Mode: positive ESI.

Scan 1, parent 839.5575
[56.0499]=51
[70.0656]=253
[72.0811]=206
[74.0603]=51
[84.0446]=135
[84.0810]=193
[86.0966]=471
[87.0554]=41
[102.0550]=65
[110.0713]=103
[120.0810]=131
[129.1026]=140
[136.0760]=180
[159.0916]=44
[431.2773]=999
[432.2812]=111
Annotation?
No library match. Formula: undetermined. Fragments with one fitting formula: 136.0760 C8H10NO+, 120.0810 C8H10N+, 110.0713 C5H8N3+, 102.0550 C4H8NO2+, 86.0966 C5H12N+, 84.0810 C5H10N+, 84.0446 C4H6NO+, 74.0603 C3H8NO+, 72.0811 C4H10N+, 70.0656 C4H8N+, 56.0499 C3H6N+. It comes off at 296 s.

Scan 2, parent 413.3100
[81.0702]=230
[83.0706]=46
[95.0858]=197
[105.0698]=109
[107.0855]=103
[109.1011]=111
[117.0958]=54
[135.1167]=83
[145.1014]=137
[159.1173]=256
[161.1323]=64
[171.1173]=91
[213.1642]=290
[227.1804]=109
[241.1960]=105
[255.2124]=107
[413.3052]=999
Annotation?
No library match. Formula: undetermined. Fragments with one fitting formula: 171.1173 C13H15+, 161.1323 C12H17+, 159.1173 C12H15+, 145.1014 C11H13+, 135.1167 C10H15+, 109.1011 C8H13+, 107.0855 C8H11+, 105.0698 C8H9+, 95.0858 C7H11+, 81.0702 C6H9+. It comes off at 300 s.

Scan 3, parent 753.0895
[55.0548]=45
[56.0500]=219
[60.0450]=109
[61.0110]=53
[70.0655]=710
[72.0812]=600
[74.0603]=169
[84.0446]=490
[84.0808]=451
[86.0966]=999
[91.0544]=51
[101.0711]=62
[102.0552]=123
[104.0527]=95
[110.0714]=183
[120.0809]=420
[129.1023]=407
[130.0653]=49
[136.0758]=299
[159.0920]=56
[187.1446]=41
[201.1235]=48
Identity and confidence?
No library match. Formula: undetermined. Fragments with one fitting formula: 159.0920 C10H11N2+, 136.0758 C8H10NO+, 120.0809 C8H10N+, 110.0714 C5H8N3+, 102.0552 C4H8NO2+, 101.0711 C4H9N2O+, 91.0544 C7H7+, 86.0966 C5H12N+, 84.0808 C5H10N+, 84.0446 C4H6NO+, 74.0603 C3H8NO+, 72.0812 C4H10N+, 70.0655 C4H8N+, 60.0450 C2H6NO+, 56.0500 C3H6N+. It comes off at 306 s.

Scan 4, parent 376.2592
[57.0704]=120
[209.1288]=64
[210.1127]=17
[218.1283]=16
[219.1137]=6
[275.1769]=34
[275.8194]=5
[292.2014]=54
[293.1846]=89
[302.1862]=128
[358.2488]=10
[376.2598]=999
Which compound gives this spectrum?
Likely CC(C)(C)C(=O)Nc1cc(NC(=O)C(C)(C)C)cc(NC(=O)C(C)(C)C)c1 (C21H33N3O3, [M+H]+). Class: Benzene and substituted derivatives. It comes off at 318 s.
Candidates for C21H33N3O3 [M+H]+, with the chance of each: CC(C)(C)C(=O)Nc1cc(NC(=O)C(C)(C)C)cc(NC(=O)C(C)(C)C)c1 (0.75) | none of these (0.25)
Peak formulas, by exact mass: 376.2598: precursor | 358.2488: C21H32N3O2+ loss of H2O | 302.1862: C17H24N3O2+ loss of C4H10O | 292.2014: C16H26N3O2+ from *Nc1cc(NC(=O)C(C)(C)C)cc(NC(=O)C(C)(C)C)c1 | 219.1137: C12H15N2O2+ | 218.1283: C12H16N3O+ | 210.1127: C11H16NO3+ | 209.1288: C11H17N2O2+ | 57.0704: C4H9+ from *C(C)(C)C

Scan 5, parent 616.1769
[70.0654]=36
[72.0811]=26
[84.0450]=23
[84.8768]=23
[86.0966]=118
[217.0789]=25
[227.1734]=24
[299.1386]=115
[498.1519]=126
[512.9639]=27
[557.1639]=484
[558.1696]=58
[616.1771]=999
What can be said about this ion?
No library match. Formula: undetermined. Fragments with one fitting formula: 86.0966 C5H12N+, 72.0811 C4H10N+, 70.0654 C4H8N+. It comes off at 321 s.

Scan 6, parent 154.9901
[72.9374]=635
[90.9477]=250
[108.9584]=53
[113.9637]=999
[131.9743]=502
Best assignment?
Likely inorganic or metal-containing ion. It comes off at 322 s.

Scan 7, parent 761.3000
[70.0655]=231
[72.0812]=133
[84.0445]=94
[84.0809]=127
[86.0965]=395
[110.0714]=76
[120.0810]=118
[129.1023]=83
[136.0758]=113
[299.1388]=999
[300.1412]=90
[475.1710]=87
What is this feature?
Best ion formula, uncertain: C39H45N4O12+. It comes off at 321 s.
Candidates for C39H44N4O12 [M+H]+, with the chance of each: Bilirubin glucuronide, C=CC1=C(C)C(=Cc2[nH]c(Cc3[nH]c(C=C4NC(=O)C(C)=C4C=C)c(C)c3CCC(=O)O)c(CCC(=O)OC3OC(C(=O)O)C(O)C(O)C3O)c2C)NC1=O (0.30) | mono(glucosyluronic acid)bilirubin, C=CC1=C(C)C(=Cc2[nH]c(Cc3[nH]c(C=C4NC(=O)C(C)=C4C=C)c(C)c3CCC(=O)OC3OC(C(=O)O)C(O)C(O)C3O)c(CCC(=O)O)c2C)NC1=O (0.15) | none of these (0.55)
Peak formulas, by exact mass: 475.1710: C23H27N2O9+ | 299.1388: C17H19N2O3+ | 136.0758: C8H10NO+ | 120.0810: C8H10N+ | 110.0714: C5H8N3+ | 86.0965: C5H12N+ | 84.0809: C5H10N+ | 84.0445: C4H6NO+ | 72.0812: C4H10N+ | 70.0655: C4H8N+

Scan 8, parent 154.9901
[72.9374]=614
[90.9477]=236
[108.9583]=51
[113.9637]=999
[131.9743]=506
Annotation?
Likely inorganic or metal-containing ion. It comes off at 292 s.

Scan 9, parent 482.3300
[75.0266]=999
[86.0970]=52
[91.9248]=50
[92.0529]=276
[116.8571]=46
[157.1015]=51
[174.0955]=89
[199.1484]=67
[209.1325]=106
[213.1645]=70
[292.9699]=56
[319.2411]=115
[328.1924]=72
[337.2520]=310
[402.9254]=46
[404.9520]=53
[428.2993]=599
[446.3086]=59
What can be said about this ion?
Tentatively CSCCNC(=O)CCC(C)C1CCC2C3C(O)CC4CC(O)CCC4(C)C3CC(O)C12C (C27H47NO4S, [M+H]+). Class: Steroids and steroid derivatives. It comes off at 305 s.
Candidates for C27H47NO4S [M+H]+, with the chance of each: CSCCNC(=O)CCC(C)C1CCC2C3C(O)CC4CC(O)CCC4(C)C3CC(O)C12C (0.51) | CSCCNC(=O)CCC(C)C1CCC2C3C(O)C(O)C4CC(O)CCC4(C)C3CCC12C (0.23) | none of these (0.26)
Peak formulas, by exact mass: 446.3086: C27H44NO2S+ loss of 2 H2O | 428.2993: C27H42NOS+ loss of 3 H2O | 337.2520: C24H33O+ | 319.2411: C24H31+ | 213.1645: C16H21+ | 209.1325: C16H17+ | 199.1484: C15H19+ | 174.0955: C8H16NOS+ | 157.1015: C12H13+ | 92.0529: C3H10NS+ | 86.0970: C5H12N+ | 75.0266: C3H7S+

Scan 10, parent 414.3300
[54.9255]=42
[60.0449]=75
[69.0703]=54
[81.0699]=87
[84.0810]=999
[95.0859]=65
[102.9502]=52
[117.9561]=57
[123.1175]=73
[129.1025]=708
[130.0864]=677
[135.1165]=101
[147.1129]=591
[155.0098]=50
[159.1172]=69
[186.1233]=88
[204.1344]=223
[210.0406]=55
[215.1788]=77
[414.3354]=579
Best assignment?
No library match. Formula: undetermined. Fragments with one fitting formula: 159.1172 C12H15+, 147.1129 C6H15N2O2+, 135.1165 C10H15+, 130.0864 C6H12NO2+, 123.1175 C9H15+, 95.0859 C7H11+, 84.0810 C5H10N+, 81.0699 C6H9+, 69.0703 C5H9+, 60.0449 C2H6NO+. It comes off at 313 s.

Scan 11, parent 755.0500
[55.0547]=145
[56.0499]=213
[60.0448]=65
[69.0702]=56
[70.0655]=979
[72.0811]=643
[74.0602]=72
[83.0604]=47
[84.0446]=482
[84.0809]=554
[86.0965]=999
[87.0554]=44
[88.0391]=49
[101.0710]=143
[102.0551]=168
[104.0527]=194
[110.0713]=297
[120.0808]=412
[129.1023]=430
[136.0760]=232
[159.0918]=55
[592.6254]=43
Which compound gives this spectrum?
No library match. Formula: undetermined. Fragments with one fitting formula: 159.0918 C10H11N2+, 136.0760 C8H10NO+, 120.0808 C8H10N+, 110.0713 C5H8N3+, 102.0551 C4H8NO2+, 101.0710 C4H9N2O+, 86.0965 C5H12N+, 84.0809 C5H10N+, 84.0446 C4H6NO+, 74.0602 C3H8NO+, 72.0811 C4H10N+, 70.0655 C4H8N+, 69.0702 C5H9+, 60.0448 C2H6NO+, 56.0499 C3H6N+, 55.0547 C4H7+. It comes off at 318 s.

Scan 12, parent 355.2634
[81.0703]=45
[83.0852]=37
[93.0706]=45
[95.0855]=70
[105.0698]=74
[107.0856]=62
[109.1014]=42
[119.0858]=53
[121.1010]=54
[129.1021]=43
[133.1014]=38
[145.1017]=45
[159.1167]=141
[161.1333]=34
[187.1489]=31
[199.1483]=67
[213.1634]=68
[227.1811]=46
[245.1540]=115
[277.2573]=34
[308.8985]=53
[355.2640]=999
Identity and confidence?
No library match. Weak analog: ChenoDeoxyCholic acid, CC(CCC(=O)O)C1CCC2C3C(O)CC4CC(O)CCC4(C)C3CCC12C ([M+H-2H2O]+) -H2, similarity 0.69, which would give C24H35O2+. Ranked ion formulas (unconfirmed): C24H35O2+ 0.82. Assuming C24H35O2+: assigned ions: 245.1540 C16H21O2+, 213.1634 C16H21+, 199.1483 C15H19+, 187.1489 C14H19+, 161.1333 C12H17+, 159.1167 C12H15+, 145.1017 C11H13+, 133.1014 C10H13+, 121.1010 C9H13+, 119.0858 C9H11+, 109.1014 C8H13+, 107.0856 C8H11+, 105.0698 C8H9+, 95.0855 C7H11+, 93.0706 C7H9+, 83.0852 C6H11+, 81.0703 C6H9+. It comes off at 306 s.

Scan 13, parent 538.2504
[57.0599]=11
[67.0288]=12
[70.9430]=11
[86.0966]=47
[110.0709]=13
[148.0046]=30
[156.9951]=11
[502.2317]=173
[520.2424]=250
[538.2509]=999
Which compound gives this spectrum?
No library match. Formula: undetermined. Fragments with one fitting formula: 110.0709 C5H8N3+, 86.0966 C5H12N+. It comes off at 275 s.

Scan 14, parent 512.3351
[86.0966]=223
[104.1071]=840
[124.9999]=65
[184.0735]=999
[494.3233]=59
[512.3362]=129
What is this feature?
Tentatively the lipid LPC 16:0;O (C24H50NO8P, [M+H]+). It comes off at 304 s.
Peak formulas, by exact mass: 512.3362: precursor | 494.3233: C24H49NO7P+ loss of H2O | 184.0735: C5H15NO4P+ | 124.9999: C2H6O4P+ | 104.1071: C5H14NO+ | 86.0966: C5H12N+

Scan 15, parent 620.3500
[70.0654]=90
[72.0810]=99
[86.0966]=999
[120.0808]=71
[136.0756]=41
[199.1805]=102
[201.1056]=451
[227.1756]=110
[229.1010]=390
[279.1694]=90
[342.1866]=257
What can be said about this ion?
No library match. Formula: undetermined. Fragments with one fitting formula: 120.0808 C8H10N+, 86.0966 C5H12N+, 72.0810 C4H10N+, 70.0654 C4H8N+. It comes off at 284 s.

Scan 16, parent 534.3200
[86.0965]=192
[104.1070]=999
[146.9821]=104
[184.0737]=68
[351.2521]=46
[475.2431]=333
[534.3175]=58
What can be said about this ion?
Tentatively the lipid LPC 16:0;O (C24H50NO8P, [M+Na]+). It comes off at 303 s.
Peak formulas, by exact mass: 534.3175: precursor | 475.2431: C21H41NaO8P+ loss of C3H9N | 146.9821: C2H5NaO4P+ | 104.1070: C5H14NO+ | 86.0965: C5H12N+

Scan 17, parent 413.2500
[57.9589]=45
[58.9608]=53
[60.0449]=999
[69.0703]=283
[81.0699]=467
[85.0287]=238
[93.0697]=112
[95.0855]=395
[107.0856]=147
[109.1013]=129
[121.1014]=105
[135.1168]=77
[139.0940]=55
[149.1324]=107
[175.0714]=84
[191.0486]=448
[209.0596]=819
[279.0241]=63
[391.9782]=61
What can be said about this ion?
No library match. Formula: undetermined. Fragments with one fitting formula: 149.1324 C11H17+, 135.1168 C10H15+, 121.1014 C9H13+, 109.1013 C8H13+, 107.0856 C8H11+, 95.0855 C7H11+, 93.0697 C7H9+, 85.0287 C4H5O2+, 81.0699 C6H9+, 69.0703 C5H9+, 60.0449 C2H6NO+. It comes off at 308 s.

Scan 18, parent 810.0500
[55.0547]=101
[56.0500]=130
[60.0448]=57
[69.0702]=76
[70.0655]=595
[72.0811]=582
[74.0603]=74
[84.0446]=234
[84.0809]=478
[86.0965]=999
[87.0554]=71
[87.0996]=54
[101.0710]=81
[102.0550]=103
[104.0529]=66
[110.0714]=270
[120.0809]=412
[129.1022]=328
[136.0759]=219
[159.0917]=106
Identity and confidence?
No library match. Formula: undetermined. Fragments with one fitting formula: 159.0917 C10H11N2+, 136.0759 C8H10NO+, 120.0809 C8H10N+, 110.0714 C5H8N3+, 102.0550 C4H8NO2+, 101.0710 C4H9N2O+, 87.0554 C3H7N2O+, 86.0965 C5H12N+, 84.0809 C5H10N+, 84.0446 C4H6NO+, 74.0603 C3H8NO+, 72.0811 C4H10N+, 70.0655 C4H8N+, 69.0702 C5H9+, 60.0448 C2H6NO+, 56.0500 C3H6N+, 55.0547 C4H7+. It comes off at 277 s.

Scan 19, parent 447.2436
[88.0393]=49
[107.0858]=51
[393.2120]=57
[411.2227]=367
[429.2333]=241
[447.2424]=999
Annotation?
Best ion formula, uncertain: C28H32FN2O2+. It comes off at 295 s.
Peak formulas, by exact mass: 447.2424: precursor | 429.2333: C28H30FN2O+ loss of H2O | 411.2227: C28H28FN2+ loss of 2 H2O | 88.0393: C3H6NO2+

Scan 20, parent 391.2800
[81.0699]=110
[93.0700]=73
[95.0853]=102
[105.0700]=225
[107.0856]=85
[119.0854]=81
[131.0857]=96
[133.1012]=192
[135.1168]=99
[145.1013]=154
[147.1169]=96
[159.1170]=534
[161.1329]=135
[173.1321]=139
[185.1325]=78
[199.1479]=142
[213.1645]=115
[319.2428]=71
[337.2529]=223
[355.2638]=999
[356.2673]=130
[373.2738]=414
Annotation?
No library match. Formula: undetermined. Fragments with one fitting formula: 173.1321 C13H17+, 161.1329 C12H17+, 159.1170 C12H15+, 147.1169 C11H15+, 145.1013 C11H13+, 135.1168 C10H15+, 133.1012 C10H13+, 131.0857 C10H11+, 119.0854 C9H11+, 107.0856 C8H11+, 105.0700 C8H9+, 95.0853 C7H11+, 93.0700 C7H9+, 81.0699 C6H9+. It comes off at 279 s.

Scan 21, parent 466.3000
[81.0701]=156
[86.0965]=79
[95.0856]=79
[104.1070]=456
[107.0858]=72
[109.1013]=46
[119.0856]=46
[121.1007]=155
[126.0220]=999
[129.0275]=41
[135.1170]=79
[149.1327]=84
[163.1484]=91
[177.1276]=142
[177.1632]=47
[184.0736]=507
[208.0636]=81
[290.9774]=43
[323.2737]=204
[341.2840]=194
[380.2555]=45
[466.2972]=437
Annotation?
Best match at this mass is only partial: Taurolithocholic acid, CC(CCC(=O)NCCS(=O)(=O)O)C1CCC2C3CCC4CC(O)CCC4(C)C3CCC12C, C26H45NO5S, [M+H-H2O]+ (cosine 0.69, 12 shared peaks). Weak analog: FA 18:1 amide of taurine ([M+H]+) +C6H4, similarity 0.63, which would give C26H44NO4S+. Ranked ion formulas (unconfirmed): C26H44NO4S+ 0.34. Fragments with one fitting formula: 163.1484 C12H19+, 149.1327 C11H17+, 135.1170 C10H15+, 121.1007 C9H13+, 107.0858 C8H11+, 104.1070 C5H14NO+, 95.0856 C7H11+, 86.0965 C5H12N+, 81.0701 C6H9+. It comes off at 317 s.

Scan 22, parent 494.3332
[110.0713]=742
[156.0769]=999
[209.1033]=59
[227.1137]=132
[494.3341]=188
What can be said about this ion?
[M+H]+ of C25H43N5O5; a weak lead is CCCCCCCCCCCCCC(=O)NCC(=O)NC(C)C(=O)NC(Cc1cnc[nH]1)C(=O)O or something close to it. Class: Polypeptides. It comes off at 315 s.
Candidates for C25H43N5O5 [M+H]+, with the chance of each: CCCCCCCCCCCCCC(=O)NCC(=O)NC(C)C(=O)NC(Cc1cnc[nH]1)C(=O)O (0.66) | none of these (0.34)
Peak formulas, by exact mass: 494.3341: precursor | 227.1137: C9H15N4O3+ | 209.1033: C9H13N4O2+ | 156.0769: C6H10N3O2+ | 110.0713: C5H8N3+

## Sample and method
Species: Mus musculus
Acquired on: Q Exactive
Extract: methanol-water (1:1)
Material: duodenum
Method: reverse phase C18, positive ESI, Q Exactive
Study: ABX 3D Mouse Plates 1-16
